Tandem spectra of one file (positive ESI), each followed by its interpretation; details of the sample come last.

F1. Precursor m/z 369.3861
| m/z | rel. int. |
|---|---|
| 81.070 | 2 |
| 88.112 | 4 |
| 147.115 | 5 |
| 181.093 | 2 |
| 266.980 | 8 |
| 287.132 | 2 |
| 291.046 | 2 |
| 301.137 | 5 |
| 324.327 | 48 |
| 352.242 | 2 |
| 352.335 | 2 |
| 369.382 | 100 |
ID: Mass differences fit C2H7N to 324.327. Small ions: 88.112 C5H14N+. No confident formula. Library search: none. It comes off at 3.7 min.

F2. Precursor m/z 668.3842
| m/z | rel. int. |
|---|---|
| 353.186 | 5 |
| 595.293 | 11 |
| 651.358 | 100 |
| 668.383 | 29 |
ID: Mass differences fit NH3 to 651.358. Ranked ion formulas (unconfirmed): C44H50N3O3+, score 0.16. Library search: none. It comes off at 3.7 min.

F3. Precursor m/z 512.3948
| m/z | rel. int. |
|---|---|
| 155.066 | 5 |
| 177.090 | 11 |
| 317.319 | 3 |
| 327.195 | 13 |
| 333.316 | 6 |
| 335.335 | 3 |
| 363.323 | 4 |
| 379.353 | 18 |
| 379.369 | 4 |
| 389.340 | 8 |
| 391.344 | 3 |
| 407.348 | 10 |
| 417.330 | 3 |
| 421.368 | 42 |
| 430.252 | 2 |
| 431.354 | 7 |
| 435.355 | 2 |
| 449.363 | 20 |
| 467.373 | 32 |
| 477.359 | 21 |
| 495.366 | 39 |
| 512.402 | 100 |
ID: Mass differences fit NH3 to 495.366, H2O + NH3 to 477.359, CH3NO to 467.373. No confident formula. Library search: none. It comes off at 3.8 min.

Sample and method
Method: reversed-phase LC-MS QTOF positive mode
Run type: pooled QC
Study: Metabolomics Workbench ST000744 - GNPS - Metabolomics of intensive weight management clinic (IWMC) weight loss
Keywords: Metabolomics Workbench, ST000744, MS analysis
